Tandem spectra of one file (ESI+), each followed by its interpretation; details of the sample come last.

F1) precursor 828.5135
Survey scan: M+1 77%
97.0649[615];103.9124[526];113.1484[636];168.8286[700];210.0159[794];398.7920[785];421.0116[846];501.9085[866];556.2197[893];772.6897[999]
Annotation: Tentative composition C36H78NO19+. A better scan would help confirm this. Much of the strong signal is not assigned to this ion. tR 3.0 min. Collision energy 35.

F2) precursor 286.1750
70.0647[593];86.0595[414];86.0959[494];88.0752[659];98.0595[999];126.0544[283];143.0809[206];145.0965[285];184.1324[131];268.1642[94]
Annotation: Likely formula C13H23N3O4 ([M+H]+, ion C13H24N3O4+). Estimated probability 0.77. The spectrum may be mixed. tR 3.0 min. Collision energy 35.

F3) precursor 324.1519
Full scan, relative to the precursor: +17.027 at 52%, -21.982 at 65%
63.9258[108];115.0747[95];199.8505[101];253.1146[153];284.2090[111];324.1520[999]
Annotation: Tentative composition C13H23N3NaO5+. This ion alone may not settle the call. tR 3.0 min. Collision energy 35.

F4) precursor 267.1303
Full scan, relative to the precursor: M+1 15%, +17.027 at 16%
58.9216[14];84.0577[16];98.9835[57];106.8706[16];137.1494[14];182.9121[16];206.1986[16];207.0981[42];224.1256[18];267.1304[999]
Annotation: Tentative composition C11H20N2NaO4+. A better scan would help confirm this. tR 3.0 min. Collision energy 35.

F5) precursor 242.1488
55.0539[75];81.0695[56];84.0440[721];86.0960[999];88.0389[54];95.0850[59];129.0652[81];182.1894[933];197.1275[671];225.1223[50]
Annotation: Losses from the precursor: CH3NO to 197.1275. Fragments: 197.1275 C10H17N2O2+, 86.0960 C5H12N+, 84.0440 C4H6NO+. Tentative composition C11H20N3O3+. Estimated probability 0.58. The spectrum may be mixed. tR 3.0 min. Collision energy 35.
Structure candidates for C11H19N3O3 [M+H]+, most likely first: CC(C)CC1NC(=O)C(CCC(N)=O)NC1=O 0.35; not listed 0.65

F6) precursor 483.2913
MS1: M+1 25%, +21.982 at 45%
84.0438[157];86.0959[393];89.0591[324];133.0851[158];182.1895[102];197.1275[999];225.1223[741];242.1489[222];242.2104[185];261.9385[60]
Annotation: Tentative composition C22H39N6O6+. Estimated probability 0.78. tR 3.0 min. Collision energy 35.
Structure candidates for C11H19N3O3 [2M+H]+, most likely first: CC(C)CC(NC(=O)C1CCC(=O)N1)C(N)=O 0.30; CC(C)CC1NC(=O)C(CCC(N)=O)NC1=O 0.12; not listed 0.58

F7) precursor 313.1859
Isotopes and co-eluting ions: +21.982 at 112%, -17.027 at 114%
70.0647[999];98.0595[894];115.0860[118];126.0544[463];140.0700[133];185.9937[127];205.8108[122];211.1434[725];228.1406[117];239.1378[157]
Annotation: Likely formula C14H24N4O4 ([M+H]+, ion C14H25N4O4+). Class: Carboxylic acids and derivatives. Estimated probability 0.76. tR 3.0 min. Collision energy 35.
Structure candidates for C14H24N4O4 [M+H]+, most likely first: CC(C)CC(NC(=O)C1CCCN1C=O)C(=O)NCC(N)=O 0.12; CCC(C)C(NC(=O)C1CCCN1C=O)C(=O)NCC(N)=O (in silico) 0.04; not listed 0.84

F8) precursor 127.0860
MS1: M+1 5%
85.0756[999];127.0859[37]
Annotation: Losses from the precursor: C2H2O to 85.0756. Likely formula C6H10N2O ([M+H]+, ion C6H11N2O+). A better scan would help confirm this. Estimated probability 0.80. tR 3.0 min. Collision energy 35.

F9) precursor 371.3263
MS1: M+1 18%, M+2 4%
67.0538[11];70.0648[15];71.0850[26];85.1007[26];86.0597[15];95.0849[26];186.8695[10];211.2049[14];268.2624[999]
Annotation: Tentative composition C21H43N2O3+. Estimated probability 0.77. tR 3.0 min. Collision energy 35.

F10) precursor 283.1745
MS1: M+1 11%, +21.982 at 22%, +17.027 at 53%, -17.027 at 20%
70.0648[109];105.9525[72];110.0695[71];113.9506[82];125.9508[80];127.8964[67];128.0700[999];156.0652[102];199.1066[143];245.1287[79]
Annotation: No confident formula. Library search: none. tR 3.0 min. Collision energy 35.

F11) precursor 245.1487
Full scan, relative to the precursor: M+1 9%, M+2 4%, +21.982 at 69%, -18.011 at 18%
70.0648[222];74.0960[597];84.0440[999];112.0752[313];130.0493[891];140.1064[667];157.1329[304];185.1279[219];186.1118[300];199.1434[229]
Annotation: Losses from the precursor: CH2O2 to 199.1434, C2H4O2 to 185.1279. Tentatively 2-acetamido-5-(butylamino)-5-oxopentanoic acid, CCCCNC(=O)CCC(NC(C)=O)C(=O)O or a related isomer (C11H20N2O4, [M+H]+). Class: Carboxylic acids and derivatives. Estimated probability 0.52. tR 3.1 min. Collision energy 35.
Structure candidates for C11H20N2O4 [M+H]+, most likely first: 2-acetamido-5-(butylamino)-5-oxopentanoic acid, CCCCNC(=O)CCC(NC(C)=O)C(=O)O 0.36; CC(=O)NC(CCC(=O)NCC(C)C)C(=O)O (in silico) 0.03; not listed 0.61

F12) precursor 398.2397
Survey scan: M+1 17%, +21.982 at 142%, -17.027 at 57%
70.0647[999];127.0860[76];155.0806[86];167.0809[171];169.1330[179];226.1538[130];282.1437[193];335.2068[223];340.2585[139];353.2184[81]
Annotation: No confident formula. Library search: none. tR 3.1 min. Collision energy 35.

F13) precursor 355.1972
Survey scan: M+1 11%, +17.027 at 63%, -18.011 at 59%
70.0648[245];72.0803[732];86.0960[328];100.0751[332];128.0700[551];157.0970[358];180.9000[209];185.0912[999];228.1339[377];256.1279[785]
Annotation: Tentative composition C16H27N4O5+. Estimated probability 0.58. tR 3.1 min. Collision energy 35.

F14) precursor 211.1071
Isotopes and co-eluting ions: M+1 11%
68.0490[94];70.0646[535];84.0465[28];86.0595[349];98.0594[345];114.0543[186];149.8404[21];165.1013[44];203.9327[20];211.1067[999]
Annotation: Assigned ions: 86.0595 C4H8NO+, 70.0646 C4H8N+. Tentatively Cyclic-Pro-hyp, O=C1C2CC(O)CN2C(=O)C2CCCN12 or a related isomer (C10H14N2O3, [M+H]+). Estimated probability 0.60. tR 3.1 min. Collision energy 35.
Structure candidates for C10H14N2O3 [M+H]+, most likely first: Cyclic-Pro-hyp, O=C1C2CC(O)CN2C(=O)C2CCCN12 0.60; not listed 0.40

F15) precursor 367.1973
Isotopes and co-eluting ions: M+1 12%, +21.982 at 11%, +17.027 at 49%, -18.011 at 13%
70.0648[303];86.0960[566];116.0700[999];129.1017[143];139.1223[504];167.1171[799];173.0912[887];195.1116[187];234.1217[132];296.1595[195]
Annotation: Ranked ion formulas (unconfirmed): C17H27N4O5+ 0.10. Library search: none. tR 3.1 min. Collision energy 35.

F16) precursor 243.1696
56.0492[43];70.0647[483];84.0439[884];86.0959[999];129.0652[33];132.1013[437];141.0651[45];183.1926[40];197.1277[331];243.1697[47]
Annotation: Losses from the precursor: C2H6O to 197.1277. Tentative composition C12H23N2O3+. Class: Carboxylic acids and derivatives. Estimated probability 0.83. The spectrum may be mixed. tR 3.1 min. Collision energy 35.

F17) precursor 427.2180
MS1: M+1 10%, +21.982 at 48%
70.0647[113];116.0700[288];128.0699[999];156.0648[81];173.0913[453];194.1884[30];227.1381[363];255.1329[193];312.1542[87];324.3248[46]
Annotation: Peaks explained: 255.1329 C12H19N2O4+, 227.1381 C11H19N2O3+, 173.0913 C7H13N2O3+, 128.0699 C6H10NO2+, 116.0700 C5H10NO2+, 70.0647 C4H8N+. Tentative composition C19H31N4O7+. Estimated probability 0.57. tR 3.1 min. Collision energy 35.

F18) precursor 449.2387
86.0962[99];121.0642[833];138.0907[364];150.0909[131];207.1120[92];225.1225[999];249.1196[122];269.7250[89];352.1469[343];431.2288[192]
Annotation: Possibly a dimer of the ion at 225.1225. No confident formula. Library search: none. The spectrum may be mixed. tR 3.1 min. Collision energy 35.

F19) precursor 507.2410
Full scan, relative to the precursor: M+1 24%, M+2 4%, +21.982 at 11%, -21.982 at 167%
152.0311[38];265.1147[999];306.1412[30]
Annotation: Tentative composition C22H36N4NaO8+. Estimated probability 0.73. tR 3.1 min. Collision energy 35.

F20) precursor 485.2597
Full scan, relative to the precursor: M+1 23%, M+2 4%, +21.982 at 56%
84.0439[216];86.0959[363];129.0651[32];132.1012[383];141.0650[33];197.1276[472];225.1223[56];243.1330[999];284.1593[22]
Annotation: Tentative composition C22H37N4O8+. Class: Carboxylic acids and derivatives. Estimated probability 0.90. tR 3.1 min. Collision energy 35.

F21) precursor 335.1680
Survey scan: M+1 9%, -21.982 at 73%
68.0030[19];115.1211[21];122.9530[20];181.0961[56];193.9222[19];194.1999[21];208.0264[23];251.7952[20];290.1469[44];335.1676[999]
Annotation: Losses from the precursor: CH3NO to 290.1469. The ion is C14H24N4NaO4+. This ion alone may not settle the call. tR 3.1 min. Collision energy 35.

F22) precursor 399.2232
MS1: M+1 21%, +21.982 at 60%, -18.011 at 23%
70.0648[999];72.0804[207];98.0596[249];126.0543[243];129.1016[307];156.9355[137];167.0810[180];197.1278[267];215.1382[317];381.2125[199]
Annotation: Losses from the precursor: H2O to 381.2125. Assigned ions: 215.1382 C10H19N2O3+, 197.1278 C10H17N2O2+, 129.1016 C6H13N2O+, 126.0543 C6H8NO2+, 98.0596 C5H8NO+, 70.0648 C4H8N+. Likely formula C18H30N4O6 ([M+H]+, ion C18H31N4O6+). Estimated probability 0.83. tR 3.1 min. Collision energy 35.

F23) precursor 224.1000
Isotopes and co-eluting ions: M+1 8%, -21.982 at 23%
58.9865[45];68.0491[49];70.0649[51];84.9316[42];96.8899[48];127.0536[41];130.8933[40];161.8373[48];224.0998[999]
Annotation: Tentative composition C8H15N3NaO3+. This ion alone may not settle the call. tR 3.1 min. Collision energy 35.

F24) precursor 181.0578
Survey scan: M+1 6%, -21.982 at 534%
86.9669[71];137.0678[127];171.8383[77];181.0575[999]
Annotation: Losses from the precursor: CO2 to 137.0678. Tentative composition C6H10N2NaO3+. tR 3.1 min. Collision energy 35.

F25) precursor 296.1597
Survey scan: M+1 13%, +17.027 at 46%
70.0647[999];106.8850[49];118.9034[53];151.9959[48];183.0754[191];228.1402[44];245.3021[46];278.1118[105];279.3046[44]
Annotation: The ion is C14H22N3O4+. A better scan would help confirm this. Estimated probability 0.97. tR 3.1 min. Collision energy 35.

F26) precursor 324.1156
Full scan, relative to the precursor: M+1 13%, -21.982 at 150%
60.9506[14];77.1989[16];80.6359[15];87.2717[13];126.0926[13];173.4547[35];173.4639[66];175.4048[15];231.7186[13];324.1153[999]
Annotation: The ion is C12H19N3NaO6+. This ion alone may not settle the call. tR 3.2 min. Collision energy 35.

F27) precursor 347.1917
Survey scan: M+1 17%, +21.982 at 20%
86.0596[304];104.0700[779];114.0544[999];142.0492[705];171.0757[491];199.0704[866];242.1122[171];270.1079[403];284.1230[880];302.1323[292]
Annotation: No confident formula. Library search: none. tR 3.2 min. Collision energy 35.

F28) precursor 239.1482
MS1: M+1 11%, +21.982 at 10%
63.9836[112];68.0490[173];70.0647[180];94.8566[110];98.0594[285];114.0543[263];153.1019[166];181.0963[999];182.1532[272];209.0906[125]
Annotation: No confident formula. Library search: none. tR 3.2 min. Collision energy 35.

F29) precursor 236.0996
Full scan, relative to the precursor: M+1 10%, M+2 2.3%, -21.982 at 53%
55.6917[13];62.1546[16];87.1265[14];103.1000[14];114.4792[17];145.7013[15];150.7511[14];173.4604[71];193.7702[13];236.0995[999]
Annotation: The ion is C9H15N3NaO3+. This ion alone may not settle the call. tR 3.2 min. Collision energy 35.

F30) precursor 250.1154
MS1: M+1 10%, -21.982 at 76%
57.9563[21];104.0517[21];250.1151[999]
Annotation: The ion is C10H17N3NaO3+. This ion alone may not settle the call. tR 3.2 min. Collision energy 35.

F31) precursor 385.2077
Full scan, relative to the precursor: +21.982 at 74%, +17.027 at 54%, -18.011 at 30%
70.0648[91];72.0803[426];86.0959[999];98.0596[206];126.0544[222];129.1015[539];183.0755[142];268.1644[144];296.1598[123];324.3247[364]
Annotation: Tentative composition C17H29N4O6+. This ion alone may not settle the call. Estimated probability 0.78. tR 3.3 min. Collision energy 35.

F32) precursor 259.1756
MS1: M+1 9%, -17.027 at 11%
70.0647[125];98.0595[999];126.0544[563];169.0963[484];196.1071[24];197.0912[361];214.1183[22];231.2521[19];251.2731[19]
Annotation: Tentative composition C11H23N4O3+. Class: Carboxylic acids and derivatives. Estimated probability 0.77. tR 3.3 min. Collision energy 35.

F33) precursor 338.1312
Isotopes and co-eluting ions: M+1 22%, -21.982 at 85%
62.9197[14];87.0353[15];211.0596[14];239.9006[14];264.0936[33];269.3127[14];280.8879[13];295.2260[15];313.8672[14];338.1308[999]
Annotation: The ion is C13H21N3NaO6+. This ion alone may not settle the call. tR 3.3 min. Collision energy 35.

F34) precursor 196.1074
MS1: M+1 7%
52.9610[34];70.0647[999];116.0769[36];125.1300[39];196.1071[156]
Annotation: Likely formula C9H13N3O2 ([M+H]+, ion C9H14N3O2+). Estimated probability 0.77. tR 3.3 min. Collision energy 35.

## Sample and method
Organism: Homo sapiens
Mass spectrometer: Obitrap ID-X Tribrid
Study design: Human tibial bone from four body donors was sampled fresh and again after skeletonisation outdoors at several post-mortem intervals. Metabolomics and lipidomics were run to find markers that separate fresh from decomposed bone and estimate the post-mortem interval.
Clinical group: deceased body donor
Method: HILIC, positive ESI, metabolomics
Time: 790 days post-mortem
Material: tibial bone
Decomposition stage: Skeletonised
Dataset: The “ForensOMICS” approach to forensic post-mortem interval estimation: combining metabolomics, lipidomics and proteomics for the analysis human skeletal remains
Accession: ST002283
